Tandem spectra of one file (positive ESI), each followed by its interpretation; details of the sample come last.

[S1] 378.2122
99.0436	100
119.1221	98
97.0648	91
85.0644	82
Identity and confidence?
Likely formula C17H28O8 ([M+NH4]+, ion C17H32NO8+). A better scan would help confirm this. Estimated probability 0.86. RT = 15.2 min Energy setting: 30.
Ranked candidates for C17H28O8 [M+NH4]+: C(OCC(COCC1CO1)(COCC1CO1)COCC1CO1)C1CO1 0.34 | CCC(=O)OCC(COC(=O)CC)(COC(=O)CC)COC(=O)CC 0.05 | not listed 0.61

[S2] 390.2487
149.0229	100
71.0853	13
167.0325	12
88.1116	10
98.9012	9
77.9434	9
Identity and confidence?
Fragments with one fitting formula: 88.1116 C5H14N+, 71.0853 C5H11+. No formula scored well. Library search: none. RT = 15.2 min Energy setting: 30.

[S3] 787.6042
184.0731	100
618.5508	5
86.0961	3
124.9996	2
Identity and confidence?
The ion is C44H85NO8P+. Likely class: Glycerophospholipids. What was isolated is the M+1 isotope of that ion. Estimated probability 0.98. RT = 15.2 min Energy setting: 30.

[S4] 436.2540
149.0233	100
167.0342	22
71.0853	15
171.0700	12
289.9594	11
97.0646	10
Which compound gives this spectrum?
Fragments with one fitting formula: 97.0646 C6H9O+, 71.0853 C5H11+. No formula scored well. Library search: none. The spectrum may be mixed. RT = 15.2 min Energy setting: 30.

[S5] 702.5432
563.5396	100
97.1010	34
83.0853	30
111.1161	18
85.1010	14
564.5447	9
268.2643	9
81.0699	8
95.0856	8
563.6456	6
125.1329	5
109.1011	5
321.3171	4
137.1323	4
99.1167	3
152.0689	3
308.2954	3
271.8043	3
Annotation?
Tentative composition C39H77NO7P+. Estimated probability 0.70. The spectrum may be mixed. RT = 15.2 min Energy setting: 30.

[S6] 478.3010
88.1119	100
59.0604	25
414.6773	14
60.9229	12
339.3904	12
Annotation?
Fragments with one fitting formula: 88.1119 C5H14N+, 59.0604 C2H7N2+. No formula scored well. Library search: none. The spectrum may be mixed. RT = 15.2 min Energy setting: 30.

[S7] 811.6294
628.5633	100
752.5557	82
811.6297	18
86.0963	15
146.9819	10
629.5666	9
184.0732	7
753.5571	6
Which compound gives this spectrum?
Neutral losses: C3H9N to 752.5557. Probably SM 39:1;O3, C44H89N2O7P, as [M+Na]+. Estimated probability 0.80. RT = 15.2 min Energy setting: 30.

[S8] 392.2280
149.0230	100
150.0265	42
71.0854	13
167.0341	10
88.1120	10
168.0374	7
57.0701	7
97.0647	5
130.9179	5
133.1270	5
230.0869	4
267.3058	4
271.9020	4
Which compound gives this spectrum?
Tentative composition C18H34NO8+. The call may need more than this one scan. Estimated probability 0.71. The spectrum may be mixed. RT = 15.2 min Energy setting: 30.

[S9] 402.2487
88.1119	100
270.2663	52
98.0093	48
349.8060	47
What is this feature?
Tentative composition C20H36NO7+. This ion alone may not settle the call. Much of the strong signal is not assigned to this ion. The spectrum may be mixed. RT = 15.2 min Energy setting: 30.

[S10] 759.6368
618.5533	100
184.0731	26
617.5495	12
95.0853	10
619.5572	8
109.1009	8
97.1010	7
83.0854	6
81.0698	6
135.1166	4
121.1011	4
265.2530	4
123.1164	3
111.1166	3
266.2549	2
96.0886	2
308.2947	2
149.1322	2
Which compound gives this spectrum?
Tentative composition C43H88N2O6P+. The spectrum may be mixed. RT = 15.3 min Energy setting: 30.

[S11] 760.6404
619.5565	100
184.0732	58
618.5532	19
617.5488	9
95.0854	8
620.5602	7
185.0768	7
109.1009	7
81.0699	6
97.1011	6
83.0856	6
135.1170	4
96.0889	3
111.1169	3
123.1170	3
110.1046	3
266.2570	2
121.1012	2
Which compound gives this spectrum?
Lipid SM 38:1;O2 (C43H87N2O6P, [M+H]+); chains and positions are not fixed. What was isolated is the M+1 isotope of that ion. Estimated probability 0.93. The spectrum may be mixed. RT = 15.3 min Energy setting: 30.

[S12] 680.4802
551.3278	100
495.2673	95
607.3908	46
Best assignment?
[M+NH4]+ of C42H63O4P; best candidate, uncertain: Tris(2,4-di-tert-butylphenyl)phosphate, CC(C)(C)c1ccc(OP(=O)(Oc2ccc(C(C)(C)C)cc2C(C)(C)C)Oc2ccc(C(C)(C)C)cc2C(C)(C)C)c(C(C)(C)C)c1. A better scan would help confirm this. Estimated probability 0.50. RT = 15.3 min Energy setting: 30.
Ranked candidates for C42H63O4P [M+NH4]+: Tris(2,4-di-tert-butylphenyl)phosphate, CC(C)(C)c1ccc(OP(=O)(Oc2ccc(C(C)(C)C)cc2C(C)(C)C)Oc2ccc(C(C)(C)C)cc2C(C)(C)C)c(C(C)(C)C)c1 0.50 | not listed 0.50

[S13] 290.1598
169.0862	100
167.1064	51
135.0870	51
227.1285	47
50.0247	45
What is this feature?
The ion is C13H24NO6+. A better scan would help confirm this. Estimated probability 0.92. RT = 15.3 min Energy setting: 30.
Ranked candidates for C13H23NO6 [M+H]+: diethyl 2-[(2S)-4-methyl-1-nitropentan-2-yl]propanedioate, CCOC(=O)C(C(=O)OCC)C(CC(C)C)C[N+](=O)[O-] 0.15 | not listed 0.85

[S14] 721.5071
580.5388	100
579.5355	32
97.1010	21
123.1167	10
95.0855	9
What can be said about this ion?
Tentative composition C44H70N2O4P+. This ion alone may not settle the call. Much of the strong signal is not assigned to this ion. The spectrum may be mixed. RT = 15.3 min Energy setting: 30.

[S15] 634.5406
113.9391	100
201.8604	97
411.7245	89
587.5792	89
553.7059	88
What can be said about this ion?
Reads as inorganic or metal-containing ion. Estimated probability 0.65. RT = 15.3 min Energy setting: 30.

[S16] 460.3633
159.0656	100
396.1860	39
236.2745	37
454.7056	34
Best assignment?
The ion is C25H50NO6+. A better scan would help confirm this. Much of the strong signal is not assigned to this ion. The spectrum may be mixed. RT = 15.3 min Energy setting: 30.

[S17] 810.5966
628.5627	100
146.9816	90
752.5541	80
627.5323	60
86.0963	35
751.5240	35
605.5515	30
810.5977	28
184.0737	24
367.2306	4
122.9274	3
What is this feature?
The ion is C44H86NNaO8P+. A better scan would help confirm this. Estimated probability 0.93. RT = 15.3 min Energy setting: 30.

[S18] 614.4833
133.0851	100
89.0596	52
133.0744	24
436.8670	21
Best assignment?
Peaks explained: 133.0851 C6H13O3+, 89.0596 C4H9O2+. Likely formula C31H64O10 ([M+NH4]+, ion C31H68NO10+). Estimated probability 0.72. RT = 15.3 min Energy setting: 30.
Ranked candidates for C31H64O10 [M+NH4]+: CCCCCCCCCCCCCOCCOCCOCCOCCOCCOCCOCCOCCOCCO 0.21 | not listed 0.79

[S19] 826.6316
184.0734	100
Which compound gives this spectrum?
Tentative composition C45H90NNaO8P+. This ion alone may not settle the call. Estimated probability 0.88. RT = 15.3 min Energy setting: 30.

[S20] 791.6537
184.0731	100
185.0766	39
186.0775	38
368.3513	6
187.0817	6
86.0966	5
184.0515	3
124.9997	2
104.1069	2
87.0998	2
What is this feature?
Probably PC O-36:2, C44H86NO7P, as [M+NH4]+. What was isolated is the M+2 isotope of that ion. Estimated probability 0.72. RT = 15.3 min Energy setting: 30.

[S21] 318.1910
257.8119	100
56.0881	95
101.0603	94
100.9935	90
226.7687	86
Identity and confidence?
Tentative composition C15H28NO6+. A better scan would help confirm this. Much of the strong signal is not assigned to this ion. RT = 15.3 min Energy setting: 30.

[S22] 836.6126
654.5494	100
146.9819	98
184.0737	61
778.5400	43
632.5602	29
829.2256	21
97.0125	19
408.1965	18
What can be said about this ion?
A weak lead: PC 38:2, C46H88NO8P, [M+Na]+. Estimated probability 0.52. RT = 15.3 min Energy setting: 30.

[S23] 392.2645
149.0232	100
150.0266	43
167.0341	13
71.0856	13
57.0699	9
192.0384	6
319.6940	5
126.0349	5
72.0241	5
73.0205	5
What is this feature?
Tentative composition C19H38NO7+. This ion alone may not settle the call. Estimated probability 0.63. The spectrum may be mixed. RT = 15.3 min Energy setting: 30.

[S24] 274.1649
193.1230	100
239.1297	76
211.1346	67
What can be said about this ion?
The ion is C13H24NO5+. A better scan would help confirm this. RT = 15.3 min Energy setting: 30.

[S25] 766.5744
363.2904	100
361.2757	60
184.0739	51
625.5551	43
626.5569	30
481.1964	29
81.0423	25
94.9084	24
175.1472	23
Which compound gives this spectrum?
Neutral losses: C2H8NO4P to 625.5551. Tentative composition C44H81NO7P+. Estimated probability 0.89. RT = 15.3 min Energy setting: 30.

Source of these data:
Acquired on: Thermo Orbitrap ID-X Tribrid
Run type: pooled QC
Method: positive mode lipidomics, C18
This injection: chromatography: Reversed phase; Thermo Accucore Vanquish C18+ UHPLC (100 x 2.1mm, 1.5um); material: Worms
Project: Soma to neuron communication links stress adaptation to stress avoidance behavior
